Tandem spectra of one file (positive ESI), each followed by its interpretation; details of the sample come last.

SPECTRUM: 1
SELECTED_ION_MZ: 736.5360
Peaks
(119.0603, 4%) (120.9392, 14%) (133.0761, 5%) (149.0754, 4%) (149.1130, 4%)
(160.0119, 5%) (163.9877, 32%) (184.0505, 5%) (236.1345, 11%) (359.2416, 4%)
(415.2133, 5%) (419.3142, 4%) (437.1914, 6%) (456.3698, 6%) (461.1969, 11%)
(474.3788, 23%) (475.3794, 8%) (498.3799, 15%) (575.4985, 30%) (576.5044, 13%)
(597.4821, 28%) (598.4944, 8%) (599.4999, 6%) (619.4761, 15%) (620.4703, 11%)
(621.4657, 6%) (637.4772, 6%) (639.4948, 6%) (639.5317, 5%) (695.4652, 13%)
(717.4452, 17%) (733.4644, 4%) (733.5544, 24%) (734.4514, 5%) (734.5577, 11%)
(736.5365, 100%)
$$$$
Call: Ion formula probably C40H75NNaO9+. This ion alone may not settle the call. Observed at 6.9 min.

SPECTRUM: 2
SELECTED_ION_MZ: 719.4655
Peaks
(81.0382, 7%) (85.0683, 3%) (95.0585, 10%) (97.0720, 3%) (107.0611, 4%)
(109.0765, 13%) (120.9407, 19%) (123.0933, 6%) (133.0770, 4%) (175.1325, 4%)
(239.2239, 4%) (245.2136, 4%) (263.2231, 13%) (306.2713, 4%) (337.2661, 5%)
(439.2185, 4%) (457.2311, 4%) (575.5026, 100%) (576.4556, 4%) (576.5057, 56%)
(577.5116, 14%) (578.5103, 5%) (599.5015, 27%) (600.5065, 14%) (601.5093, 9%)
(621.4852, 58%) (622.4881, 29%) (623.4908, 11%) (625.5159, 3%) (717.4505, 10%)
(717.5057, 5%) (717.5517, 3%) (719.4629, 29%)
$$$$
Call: C39H69NaO8P+; most likely C39H69O8P as [M+Na]+. No structure assigned. Class: Glycerophospholipids. This scan alone may not settle the call. Confidence 0.84. Observed at 7.0 min.

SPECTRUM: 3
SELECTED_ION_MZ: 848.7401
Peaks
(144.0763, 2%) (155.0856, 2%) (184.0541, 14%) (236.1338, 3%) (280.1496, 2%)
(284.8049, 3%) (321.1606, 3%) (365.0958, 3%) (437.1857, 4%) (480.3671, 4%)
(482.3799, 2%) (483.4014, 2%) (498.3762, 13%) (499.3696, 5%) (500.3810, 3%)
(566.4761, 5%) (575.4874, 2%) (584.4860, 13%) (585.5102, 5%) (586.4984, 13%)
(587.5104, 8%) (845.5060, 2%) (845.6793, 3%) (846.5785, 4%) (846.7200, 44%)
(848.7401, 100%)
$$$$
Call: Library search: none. No formula scored well. Small ions: 155.0856 C12H11+, 144.0763 C5H10N3O2+. Observed at 7.0 min.

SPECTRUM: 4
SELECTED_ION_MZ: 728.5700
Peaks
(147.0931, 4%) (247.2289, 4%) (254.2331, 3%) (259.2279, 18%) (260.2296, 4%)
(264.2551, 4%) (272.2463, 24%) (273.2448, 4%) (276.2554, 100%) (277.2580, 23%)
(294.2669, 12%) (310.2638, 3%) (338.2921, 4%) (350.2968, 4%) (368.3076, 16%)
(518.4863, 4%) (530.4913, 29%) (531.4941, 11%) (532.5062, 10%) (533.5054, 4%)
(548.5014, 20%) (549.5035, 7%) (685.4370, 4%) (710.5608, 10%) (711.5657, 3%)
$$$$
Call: Ion formula probably C41H78NO9+. This scan alone may not settle the call. Observed at 7.1 min.

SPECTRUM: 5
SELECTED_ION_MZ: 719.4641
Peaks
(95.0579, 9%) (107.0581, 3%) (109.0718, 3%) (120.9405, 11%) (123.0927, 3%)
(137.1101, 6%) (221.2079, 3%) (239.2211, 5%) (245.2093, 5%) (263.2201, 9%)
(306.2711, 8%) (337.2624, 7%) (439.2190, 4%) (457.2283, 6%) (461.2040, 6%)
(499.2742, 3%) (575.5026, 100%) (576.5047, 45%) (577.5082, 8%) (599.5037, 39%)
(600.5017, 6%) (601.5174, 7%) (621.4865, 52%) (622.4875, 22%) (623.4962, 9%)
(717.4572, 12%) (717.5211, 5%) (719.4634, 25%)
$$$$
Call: C39H69NaO8P+; most likely C39H69O8P as [M+Na]+. No structure assigned. Class: Glycerophospholipids. This scan alone may not settle the call. Confidence 0.78. Observed at 7.2 min.

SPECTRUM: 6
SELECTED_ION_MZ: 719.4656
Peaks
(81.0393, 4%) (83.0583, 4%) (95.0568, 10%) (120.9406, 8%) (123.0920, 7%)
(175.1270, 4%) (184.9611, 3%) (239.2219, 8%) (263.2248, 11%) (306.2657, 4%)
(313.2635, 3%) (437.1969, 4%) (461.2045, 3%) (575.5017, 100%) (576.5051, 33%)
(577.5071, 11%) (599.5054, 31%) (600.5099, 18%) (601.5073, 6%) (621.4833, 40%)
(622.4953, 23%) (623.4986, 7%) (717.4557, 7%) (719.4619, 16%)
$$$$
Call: Ion formula probably C39H69NaO8P+. This scan alone may not settle the call. Observed at 7.2 min.

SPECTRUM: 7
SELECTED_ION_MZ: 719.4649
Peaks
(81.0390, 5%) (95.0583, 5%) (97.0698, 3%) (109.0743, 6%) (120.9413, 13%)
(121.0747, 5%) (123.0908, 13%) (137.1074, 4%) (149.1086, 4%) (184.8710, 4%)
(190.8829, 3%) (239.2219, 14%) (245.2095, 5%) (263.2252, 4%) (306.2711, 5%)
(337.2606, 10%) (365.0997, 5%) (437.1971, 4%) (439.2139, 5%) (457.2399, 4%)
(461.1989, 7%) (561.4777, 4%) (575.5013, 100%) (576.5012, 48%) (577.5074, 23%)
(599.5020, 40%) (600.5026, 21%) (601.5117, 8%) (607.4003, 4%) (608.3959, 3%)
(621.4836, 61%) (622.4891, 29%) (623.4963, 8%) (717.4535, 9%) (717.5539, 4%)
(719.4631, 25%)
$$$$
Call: Ion formula probably C39H69NaO8P+. This scan alone may not settle the call. Observed at 7.2 min.

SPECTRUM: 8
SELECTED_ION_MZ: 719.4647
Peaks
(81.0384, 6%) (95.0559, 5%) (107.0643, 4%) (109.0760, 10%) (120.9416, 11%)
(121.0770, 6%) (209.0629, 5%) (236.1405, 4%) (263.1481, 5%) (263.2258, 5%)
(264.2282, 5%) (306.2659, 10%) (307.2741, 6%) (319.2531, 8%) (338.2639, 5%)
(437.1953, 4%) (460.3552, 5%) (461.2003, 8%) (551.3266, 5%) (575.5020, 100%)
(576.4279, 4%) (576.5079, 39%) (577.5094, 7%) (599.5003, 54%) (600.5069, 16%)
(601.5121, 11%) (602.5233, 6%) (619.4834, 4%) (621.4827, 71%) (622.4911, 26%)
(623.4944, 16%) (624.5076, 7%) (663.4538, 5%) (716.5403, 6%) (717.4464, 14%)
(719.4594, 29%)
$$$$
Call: Ion formula probably C39H69NaO8P+. This scan alone may not settle the call. Observed at 7.2 min.

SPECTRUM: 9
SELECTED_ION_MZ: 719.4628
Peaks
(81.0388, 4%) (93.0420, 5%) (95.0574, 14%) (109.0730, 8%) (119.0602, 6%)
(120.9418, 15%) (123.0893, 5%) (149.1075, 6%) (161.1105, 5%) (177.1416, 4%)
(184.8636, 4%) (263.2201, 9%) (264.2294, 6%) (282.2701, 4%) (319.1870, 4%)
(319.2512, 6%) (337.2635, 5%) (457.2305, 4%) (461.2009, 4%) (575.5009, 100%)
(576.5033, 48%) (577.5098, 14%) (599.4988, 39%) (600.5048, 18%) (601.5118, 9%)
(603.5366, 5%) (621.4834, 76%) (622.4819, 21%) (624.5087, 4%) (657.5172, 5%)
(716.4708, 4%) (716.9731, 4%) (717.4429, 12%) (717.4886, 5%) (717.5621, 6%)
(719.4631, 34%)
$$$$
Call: Ion formula probably C39H69NaO8P+. This scan alone may not settle the call. Observed at 7.3 min.

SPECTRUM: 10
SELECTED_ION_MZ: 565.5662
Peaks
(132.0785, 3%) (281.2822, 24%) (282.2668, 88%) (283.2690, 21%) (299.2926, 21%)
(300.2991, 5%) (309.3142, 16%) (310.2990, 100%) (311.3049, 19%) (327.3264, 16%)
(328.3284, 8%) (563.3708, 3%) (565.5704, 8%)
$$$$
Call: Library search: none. Candidate ion formulas, none certain: C36H73N2O2+ 0.30. Observed at 7.3 min.

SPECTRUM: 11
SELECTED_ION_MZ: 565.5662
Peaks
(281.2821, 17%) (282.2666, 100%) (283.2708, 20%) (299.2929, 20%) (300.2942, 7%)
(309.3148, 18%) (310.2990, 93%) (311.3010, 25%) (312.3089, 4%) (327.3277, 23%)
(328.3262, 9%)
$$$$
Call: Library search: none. Candidate ion formulas, none certain: C36H73N2O2+ 0.13. Observed at 7.3 min.

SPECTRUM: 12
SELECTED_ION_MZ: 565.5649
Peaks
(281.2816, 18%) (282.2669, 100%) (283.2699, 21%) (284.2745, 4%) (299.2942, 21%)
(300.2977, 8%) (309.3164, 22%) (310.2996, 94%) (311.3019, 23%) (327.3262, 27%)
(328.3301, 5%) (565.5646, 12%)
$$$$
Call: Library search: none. Candidate ion formulas, none certain: C36H73N2O2+ 0.16. Observed at 7.3 min.

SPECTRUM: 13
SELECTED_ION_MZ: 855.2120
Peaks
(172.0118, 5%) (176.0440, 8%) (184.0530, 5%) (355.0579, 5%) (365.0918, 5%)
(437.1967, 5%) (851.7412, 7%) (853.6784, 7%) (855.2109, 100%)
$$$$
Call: Assigned ions: 437.1967 C26H29O6+, 355.0579 C20H12NaO5+. Ion formula probably C42H40NaO18+. Observed at 7.7 min.

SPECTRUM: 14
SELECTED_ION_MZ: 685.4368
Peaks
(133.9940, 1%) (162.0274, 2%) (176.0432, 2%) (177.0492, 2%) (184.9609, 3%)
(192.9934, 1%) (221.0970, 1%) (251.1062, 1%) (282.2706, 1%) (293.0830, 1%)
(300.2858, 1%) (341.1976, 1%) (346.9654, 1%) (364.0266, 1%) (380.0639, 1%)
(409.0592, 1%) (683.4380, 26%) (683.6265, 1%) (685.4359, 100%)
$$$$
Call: Ion formula probably C42H63NaO4P+. This ion alone may not settle the call. Observed at 8.4 min.

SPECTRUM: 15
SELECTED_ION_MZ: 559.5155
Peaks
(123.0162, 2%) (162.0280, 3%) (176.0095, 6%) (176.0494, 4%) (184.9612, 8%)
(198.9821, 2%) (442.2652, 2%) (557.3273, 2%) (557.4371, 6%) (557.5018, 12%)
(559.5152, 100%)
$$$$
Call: Reads as inorganic or metal-containing ion. This scan alone may not settle the call. Confidence 0.77. Observed at 8.4 min.

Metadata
Organism listed for the study: Several mushrooms species
MS platform: impact HD
Study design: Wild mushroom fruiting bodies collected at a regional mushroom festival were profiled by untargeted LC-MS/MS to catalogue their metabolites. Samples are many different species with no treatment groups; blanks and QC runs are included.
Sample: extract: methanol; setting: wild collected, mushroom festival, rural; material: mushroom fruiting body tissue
Study: Mount Pisgah Mushrooms 2019 Samples
Tags: Mushrooms, Mount Pisgah
